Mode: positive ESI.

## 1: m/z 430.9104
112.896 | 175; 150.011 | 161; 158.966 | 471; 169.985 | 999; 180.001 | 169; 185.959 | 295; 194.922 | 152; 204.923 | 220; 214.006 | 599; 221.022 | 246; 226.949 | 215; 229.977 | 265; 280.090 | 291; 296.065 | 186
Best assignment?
Reads as salt cluster ion (C6O6F9Na4+). A better scan would help confirm this. Retention 15 s.

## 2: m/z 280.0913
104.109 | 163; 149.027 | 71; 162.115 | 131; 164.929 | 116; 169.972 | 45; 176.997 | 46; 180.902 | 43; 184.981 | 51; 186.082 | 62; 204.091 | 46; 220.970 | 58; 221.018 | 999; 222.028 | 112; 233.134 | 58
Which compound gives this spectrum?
Tentatively Glycero-3-phosphocholine, C[N+](C)(C)CCOP(=O)([O-])OCC(O)CO (C8H20NO6P, [M+Na]+). Class: Glycerophospholipids. Retention 18 s.
Candidates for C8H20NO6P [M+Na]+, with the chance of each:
Glycero-3-phosphocholine, C[N+](C)(C)CCOP(=O)([O-])OCC(O)CO, p=0.58
beta-glycerylphosphocholine, C[N+](C)(C)CCOP(=O)([O-])OC(CO)CO, p=0.14
none of these, p=0.28
Peaks:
104.109 C5H14NO+ loss of C3H6NaO5P
162.115 C7H16NO3+ loss of CH4NaO3P
221.018 C5H11NaO6P+ loss of C3H9N

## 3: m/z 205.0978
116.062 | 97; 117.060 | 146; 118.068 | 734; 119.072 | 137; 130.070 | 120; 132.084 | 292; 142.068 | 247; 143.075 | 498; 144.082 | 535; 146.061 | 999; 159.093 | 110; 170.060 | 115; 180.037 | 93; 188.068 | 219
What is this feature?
Tentatively Tryptophan, NC(Cc1c[nH]c2ccccc12)C(=O)O (C11H12N2O2, [M+H]+). Class: Indoles and derivatives. Retention 52 s.
Candidates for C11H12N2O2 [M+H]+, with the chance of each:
Tryptophan, NC(Cc1c[nH]c2ccccc12)C(=O)O, p=0.70
none of these, p=0.30
Peaks:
118.068 C8H8N+ loss of C3H5NO2
144.082 C10H10N+ loss of CH3NO2
146.061 C9H8NO+ loss of C2H5NO
159.093 C10H11N2+ loss of CH2O2
170.060 C11H8NO+ loss of H2O + NH3

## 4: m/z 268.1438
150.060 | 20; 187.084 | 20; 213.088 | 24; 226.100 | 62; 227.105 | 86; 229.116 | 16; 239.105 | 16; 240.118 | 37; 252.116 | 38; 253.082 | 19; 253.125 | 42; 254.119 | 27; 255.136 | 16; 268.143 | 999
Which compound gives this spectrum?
Likely formula C16H17N3O ([M+H]+, ion C16H18N3O+). A better scan would help confirm this. Retention 157 s.
Peaks:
226.100 C13H12N3O+ loss of C3H6
252.116 C15H14N3O+ loss of CH4
268.143 C16H18N3O+ precursor

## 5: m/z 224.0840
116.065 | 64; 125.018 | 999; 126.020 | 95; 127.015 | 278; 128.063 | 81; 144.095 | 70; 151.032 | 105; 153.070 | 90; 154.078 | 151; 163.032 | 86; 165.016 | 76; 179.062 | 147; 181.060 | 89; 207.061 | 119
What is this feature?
Composition C12H15ClNO+; not identified further. A better scan would help confirm this. Much of the strong signal is not assigned to this ion. Retention 160 s.

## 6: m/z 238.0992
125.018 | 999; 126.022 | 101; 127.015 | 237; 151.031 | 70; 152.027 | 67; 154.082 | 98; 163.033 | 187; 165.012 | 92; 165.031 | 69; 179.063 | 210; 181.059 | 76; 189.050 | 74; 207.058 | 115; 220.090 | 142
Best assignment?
Likely Ketamine, CNC1(c2ccccc2Cl)CCCCC1=O (C13H16ClNO, [M+H]+). Class: Benzene and substituted derivatives. Retention 165 s.
Candidates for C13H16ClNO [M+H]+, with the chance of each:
Ketamine, CNC1(c2ccccc2Cl)CCCCC1=O, p=0.84
1-(2-chlorophenyl)-2-methyliminocyclohexan-1-ol, CN=C1CCCCC1(O)c1ccccc1Cl, p=0.05
none of these, p=0.11
Peaks:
125.018 C7H6Cl+ chlorobenzyl
151.031 C9H8Cl+ loss of C4H9NO
152.027 C8H7ClN+ loss of C5H10O
163.033 C10H8Cl+ loss of C3H9NO
165.012 C9H6ClO+ loss of C4H11N
179.063 C11H12Cl+ loss of C2H5NO
189.050 C12H10Cl+ loss of CH7NO
207.058 C12H12ClO+ loss of CH5N
220.090 C13H15ClN+ loss of H2O

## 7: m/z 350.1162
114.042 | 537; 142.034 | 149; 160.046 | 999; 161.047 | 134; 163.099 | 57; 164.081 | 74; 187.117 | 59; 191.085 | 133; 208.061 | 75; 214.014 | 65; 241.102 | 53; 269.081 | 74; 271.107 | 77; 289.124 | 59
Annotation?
Likely formula C16H19N3O4S ([M+H]+, ion C16H20N3O4S+). Much of the strong signal is not assigned to this ion. Retention 168 s.

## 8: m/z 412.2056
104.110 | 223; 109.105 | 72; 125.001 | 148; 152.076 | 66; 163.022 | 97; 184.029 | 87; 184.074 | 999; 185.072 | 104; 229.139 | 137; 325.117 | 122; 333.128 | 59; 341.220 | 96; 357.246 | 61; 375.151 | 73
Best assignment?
Tentatively the lipid LPC 9:1;O (C17H34NO8P, [M+H]+). A better scan would help confirm this. Retention 177 s.
Peaks:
125.001 C2H6O4P+

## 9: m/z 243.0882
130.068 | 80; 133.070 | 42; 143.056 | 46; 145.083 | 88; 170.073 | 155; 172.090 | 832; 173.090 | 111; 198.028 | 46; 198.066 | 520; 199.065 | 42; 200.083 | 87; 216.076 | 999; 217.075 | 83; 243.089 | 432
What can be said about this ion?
Likely lumichrome, Cc1cc2nc3[nH]c(=O)[nH]c(=O)c3nc2cc1C (C12H10N4O2, [M+H]+). Class: Pteridines and derivatives. Retention 204 s.
Candidates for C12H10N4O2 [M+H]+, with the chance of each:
lumichrome, Cc1cc2nc3[nH]c(=O)[nH]c(=O)c3nc2cc1C, p=0.86
none of these, p=0.14
Peaks:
143.056 C4H7N4O2+ loss of C8H4
170.073 C10H8N3+ loss of C2H3NO2
172.090 C10H10N3+ loss of C2HNO2
198.066 C11H8N3O+ loss of CH3NO
200.083 C11H10N3O+ loss of HNCO
216.076 C11H10N3O2+ loss of HCN
217.075 C10H9N4O2+ loss of C2H2
243.089 C12H11N4O2+ precursor

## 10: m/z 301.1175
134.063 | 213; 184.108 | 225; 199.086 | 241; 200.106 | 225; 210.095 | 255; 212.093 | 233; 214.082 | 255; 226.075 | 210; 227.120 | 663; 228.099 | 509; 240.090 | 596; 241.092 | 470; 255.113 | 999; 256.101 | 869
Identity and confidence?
Ion formula probably C16H17N2O4+. Retention 206 s.
Peaks:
134.063 C8H8NO+ loss of C8H9NO3
199.086 C12H11N2O+ loss of C4H6O3
210.095 C14H12NO+ loss of C2H5NO3
212.093 C10H14NO4+ loss of C6H3N
227.120 C14H15N2O+ loss of C2H2O3
255.113 C15H15N2O2+ loss of CH2O2

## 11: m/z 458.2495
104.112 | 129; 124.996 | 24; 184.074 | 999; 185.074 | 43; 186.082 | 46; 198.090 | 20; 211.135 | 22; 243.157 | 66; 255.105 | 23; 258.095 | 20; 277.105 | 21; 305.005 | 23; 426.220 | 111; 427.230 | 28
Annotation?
Ion formula probably C19H41NO9P+. Retention 209 s.

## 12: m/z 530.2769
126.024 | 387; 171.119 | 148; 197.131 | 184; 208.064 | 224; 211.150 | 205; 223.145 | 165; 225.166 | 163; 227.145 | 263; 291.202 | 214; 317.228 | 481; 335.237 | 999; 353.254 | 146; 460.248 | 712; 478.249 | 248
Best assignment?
Likely formula C26H43NO8S ([M+H]+, ion C26H44NO8S+). A better scan would help confirm this. Retention 210 s.
Peaks:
126.024 C2H8NO3S+
208.064 C7H14NO4S+
227.145 C16H19O+
291.202 C15H31O3S+
335.237 C24H31O+ loss of C2H13NO7S
478.249 C22H40NO8S+ loss of C4H4

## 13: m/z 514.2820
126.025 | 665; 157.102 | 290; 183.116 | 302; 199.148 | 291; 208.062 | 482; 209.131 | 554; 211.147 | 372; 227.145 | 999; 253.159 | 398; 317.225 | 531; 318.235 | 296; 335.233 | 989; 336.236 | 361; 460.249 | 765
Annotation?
Tentatively 7-oxo-taurodeoxycholate, CC(CCC(=O)NCCS(=O)(=O)O)C1CCC2C3C(=O)CC4CC(O)CCC4(C)C3CC(O)C12C (C26H43NO7S, [M+H]+). Class: Steroids and steroid derivatives. Retention 213 s.
Candidates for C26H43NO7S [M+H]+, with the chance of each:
7-oxo-taurodeoxycholate, CC(CCC(=O)NCCS(=O)(=O)O)C1CCC2C3C(=O)CC4CC(O)CCC4(C)C3CC(O)C12C, p=0.51
none of these, p=0.49
Peaks:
157.102 C12H13+
183.116 C14H15+
199.148 C15H19+
208.062 C10H10NO4+
209.131 C16H17+
211.147 C16H19+
253.159 C18H21O+
317.225 C24H29+ loss of C2H15NO7S
460.249 C26H38NO4S+ loss of 3 H2O

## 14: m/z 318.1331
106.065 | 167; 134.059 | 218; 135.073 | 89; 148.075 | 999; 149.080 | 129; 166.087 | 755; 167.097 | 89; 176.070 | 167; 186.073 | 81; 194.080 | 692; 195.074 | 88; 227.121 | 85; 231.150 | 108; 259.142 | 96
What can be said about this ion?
Likely formula C17H19NO5 ([M+H]+, ion C17H20NO5+). A better scan would help confirm this. Retention 220 s.
Peaks:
106.065 C7H8N+
134.059 C8H8NO+ loss of C9H12O4
148.075 C9H10NO+ loss of C8H10O4
166.087 C9H12NO2+ loss of C8H8O3
176.070 C10H10NO2+ loss of C7H10O3
194.080 C10H12NO3+ loss of C7H8O2

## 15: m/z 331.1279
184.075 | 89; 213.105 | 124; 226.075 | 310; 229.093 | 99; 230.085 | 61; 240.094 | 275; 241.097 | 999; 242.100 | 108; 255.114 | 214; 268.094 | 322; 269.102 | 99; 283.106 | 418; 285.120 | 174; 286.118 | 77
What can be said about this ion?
Likely formula C17H18N2O5 ([M+H]+, ion C17H19N2O5+). A better scan would help confirm this. Retention 221 s.
Peaks:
213.105 C13H13N2O+ loss of C4H6O4
241.097 C14H13N2O2+ loss of C3H6O3
255.114 C15H15N2O2+ loss of C2H4O3
283.106 C16H15N2O3+ loss of CH4O2

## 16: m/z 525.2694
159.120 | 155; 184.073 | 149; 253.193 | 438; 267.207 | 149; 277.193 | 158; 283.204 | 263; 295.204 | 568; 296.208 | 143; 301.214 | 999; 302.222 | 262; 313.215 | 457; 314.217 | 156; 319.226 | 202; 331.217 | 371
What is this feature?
Likely formula C27H40O10 ([M+H]+, ion C27H41O10+). Retention 234 s.

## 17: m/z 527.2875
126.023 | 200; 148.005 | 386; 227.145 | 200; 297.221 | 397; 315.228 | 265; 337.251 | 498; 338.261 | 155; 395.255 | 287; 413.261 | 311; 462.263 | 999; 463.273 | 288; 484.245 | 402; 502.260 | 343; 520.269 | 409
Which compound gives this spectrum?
Ion formula probably C27H43O10+. A better scan would help confirm this. Retention 256 s.
Peaks:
227.145 C16H19O+
297.221 C21H29O+
337.251 C24H33O+ loss of C3H10O9
395.255 C26H35O3+ loss of CH8O7
463.273 C26H39O7+ loss of CH2O2 + H2O

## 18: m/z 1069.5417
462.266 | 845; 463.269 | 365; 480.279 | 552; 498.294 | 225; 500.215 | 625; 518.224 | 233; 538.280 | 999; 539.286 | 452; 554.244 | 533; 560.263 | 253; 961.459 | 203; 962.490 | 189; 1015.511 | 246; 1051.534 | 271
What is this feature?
Composition C52H90KN2O14S2+; not identified further. Another ion of the same compound would help confirm this. Retention 259 s.
Peaks:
962.490 C49H81KNO11S2+ loss of C3H9NO3
1051.534 C52H88KN2O13S2+ loss of H2O

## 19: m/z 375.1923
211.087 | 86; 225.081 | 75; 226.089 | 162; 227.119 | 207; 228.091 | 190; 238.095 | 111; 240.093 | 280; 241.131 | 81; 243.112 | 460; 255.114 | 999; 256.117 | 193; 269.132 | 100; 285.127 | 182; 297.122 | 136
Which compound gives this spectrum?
Likely formula C20H26N2O5 ([M+H]+, ion C20H27N2O5+). Retention 261 s.
Peaks:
211.087 C13H11N2O+ loss of C7H16O4
226.089 C14H12NO2+ loss of C6H15NO3
227.119 C14H15N2O+ loss of C6H12O4
243.112 C14H15N2O2+ loss of C6H12O3
255.114 C15H15N2O2+ loss of C5H12O3
269.132 C16H17N2O2+ loss of C4H10O3
285.127 C16H17N2O3+ loss of C4H10O2
297.122 C17H17N2O3+ loss of C3H10O2

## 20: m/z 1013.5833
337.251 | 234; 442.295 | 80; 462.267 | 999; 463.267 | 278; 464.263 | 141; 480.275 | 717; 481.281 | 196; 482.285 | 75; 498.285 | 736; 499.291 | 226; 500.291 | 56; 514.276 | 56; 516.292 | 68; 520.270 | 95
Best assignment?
Ion formula probably C52H89N2O13S2+. Another ion of the same compound would help confirm this. Retention 265 s.

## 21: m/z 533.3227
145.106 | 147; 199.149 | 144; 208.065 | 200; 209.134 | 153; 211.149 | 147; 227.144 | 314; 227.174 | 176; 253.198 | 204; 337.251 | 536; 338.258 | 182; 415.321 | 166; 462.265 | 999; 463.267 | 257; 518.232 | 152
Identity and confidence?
[M+NH4]+ of C26H45NO7S; probably Taurocholic acid, CC(CCC(=O)NCCS(=O)(=O)O)C1CCC2C3C(O)CC4CC(O)CCC4(C)C3CC(O)C12C or a near isomer. Retention 265 s.
Peaks:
145.106 C8H17S+
199.149 C15H19+
208.065 C7H14NO4S+
211.149 C16H19+
227.144 C16H19O+
227.174 C12H23N2O2+
415.321 C22H43N2O5+ loss of C4H6O2S
462.265 C26H40NO4S+ loss of H9NO3

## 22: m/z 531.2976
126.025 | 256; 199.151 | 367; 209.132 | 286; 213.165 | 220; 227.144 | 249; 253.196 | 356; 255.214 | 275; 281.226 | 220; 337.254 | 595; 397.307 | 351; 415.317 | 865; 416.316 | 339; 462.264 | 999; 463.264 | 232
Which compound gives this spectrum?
Composition C27H47O8S+; not identified further. Class: Steroids and steroid derivatives. A better scan would help confirm this. Retention 267 s.
Peaks:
209.132 C16H17+
213.165 C16H21+
227.144 C16H19O+
253.196 C19H25+
281.226 C21H29+

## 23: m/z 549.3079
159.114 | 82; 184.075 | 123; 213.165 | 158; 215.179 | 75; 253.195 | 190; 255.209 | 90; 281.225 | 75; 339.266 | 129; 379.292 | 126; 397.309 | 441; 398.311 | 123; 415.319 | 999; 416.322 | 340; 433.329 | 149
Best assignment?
Likely formula C27H48O9S ([M+H]+, ion C27H49O9S+). Much of the strong signal is not assigned to this ion. Retention 268 s.

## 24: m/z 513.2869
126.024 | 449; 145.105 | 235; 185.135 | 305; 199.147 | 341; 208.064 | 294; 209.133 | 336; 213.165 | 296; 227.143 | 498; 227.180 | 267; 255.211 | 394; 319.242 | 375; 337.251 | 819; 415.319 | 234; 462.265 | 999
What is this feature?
Likely formula C27H48O9S ([M+H-2H2O]+, ion C27H45O7S+). Class: Steroids and steroid derivatives. A better scan would help confirm this. Retention 268 s.
Candidates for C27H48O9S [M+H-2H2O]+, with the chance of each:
5beta-scymnol sulfate, CC(CCC(O)C(CO)COS(=O)(=O)O)C1CCC2C3C(O)CC4CC(O)CCC4(C)C3CC(O)C12C, p=0.32
none of these, p=0.68
Peaks:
145.105 C8H17S+
199.147 C15H19+
209.133 C16H17+
213.165 C16H21+
227.143 C16H19O+
227.180 C17H23+
255.211 C19H27+
319.242 C24H31+ loss of C3H14O7S
337.251 C24H33O+ loss of C3H12O6S
415.319 C27H43O3+ loss of H2O4S

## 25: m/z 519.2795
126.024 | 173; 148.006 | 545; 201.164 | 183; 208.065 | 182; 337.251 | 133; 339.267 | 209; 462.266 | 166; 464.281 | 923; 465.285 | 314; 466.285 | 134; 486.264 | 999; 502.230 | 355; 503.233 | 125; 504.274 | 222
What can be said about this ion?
Ion formula probably C27H44NaO6S+. Another ion of the same compound would help confirm this. Much of the strong signal is not assigned to this ion. Retention 278 s.

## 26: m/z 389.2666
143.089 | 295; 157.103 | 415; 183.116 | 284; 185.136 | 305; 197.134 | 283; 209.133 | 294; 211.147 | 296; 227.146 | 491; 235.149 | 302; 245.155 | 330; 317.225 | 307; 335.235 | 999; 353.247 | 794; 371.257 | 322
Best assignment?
Likely formula C24H36O4 ([M+H]+, ion C24H37O4+). Class: Steroids and steroid derivatives. Retention 281 s.
Candidates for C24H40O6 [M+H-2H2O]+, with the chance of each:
1beta-Hydroxycholic acid, CC(CCC(=O)O)C1CCC2C3C(O)CC4CC(O)CC(O)C4(C)C3CC(O)C12C, p=0.09
CC(CCC(=O)O)C1CCC2C3C(O)C(O)C4CC(O)CCC4(C)C3CC(O)C12C, p=0.04
none of these, p=0.87
Peaks:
157.103 C12H13+
183.116 C14H15+
197.134 C15H17+ loss of C9H20O4
209.133 C16H17+ loss of C8H20O4
211.147 C16H19+ loss of C8H18O4
227.146 C16H19O+ loss of C8H18O3
245.155 C16H21O2+ loss of C8H16O2
317.225 C24H29+ loss of H8O4
335.235 C24H31O+ loss of 3 H2O
353.247 C24H33O2+ loss of 2 H2O
371.257 C24H35O3+ loss of H2O

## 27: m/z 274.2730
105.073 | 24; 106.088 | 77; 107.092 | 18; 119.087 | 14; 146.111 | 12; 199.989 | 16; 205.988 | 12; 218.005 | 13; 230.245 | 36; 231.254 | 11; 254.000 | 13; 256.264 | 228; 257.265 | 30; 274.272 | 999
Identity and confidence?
Ion formula probably C16H36NO2+. Retention 286 s.
Peaks:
106.088 C4H12NO2+ loss of C12H24
256.264 C16H34NO+ loss of H2O
274.272 C16H36NO2+ precursor

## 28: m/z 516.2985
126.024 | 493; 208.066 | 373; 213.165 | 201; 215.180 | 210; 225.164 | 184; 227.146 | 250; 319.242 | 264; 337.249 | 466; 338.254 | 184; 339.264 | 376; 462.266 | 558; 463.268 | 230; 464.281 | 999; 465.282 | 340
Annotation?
Composition C26H46NO7S+; not identified further. Retention 288 s.
Peaks:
126.024 C2H8NO3S+
208.066 C7H14NO4S+
213.165 C16H21+
215.180 C16H23+
225.164 C17H21+
319.242 C24H31+ loss of C2H15NO7S
462.266 C26H40NO4S+ loss of 3 H2O

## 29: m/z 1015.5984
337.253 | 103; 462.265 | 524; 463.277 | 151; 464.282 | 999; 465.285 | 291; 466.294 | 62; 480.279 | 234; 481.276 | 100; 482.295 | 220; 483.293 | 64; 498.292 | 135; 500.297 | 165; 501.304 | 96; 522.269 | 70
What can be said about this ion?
Ion formula probably C54H88NaO16+. Another ion of the same compound would help confirm this. Retention 290 s.

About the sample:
Source given for the study: animalia
Instrument: maXis
Preparation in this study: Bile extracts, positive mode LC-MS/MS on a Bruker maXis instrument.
Method: positive mode LC-MS/MS, maXis
Material: bile
Title: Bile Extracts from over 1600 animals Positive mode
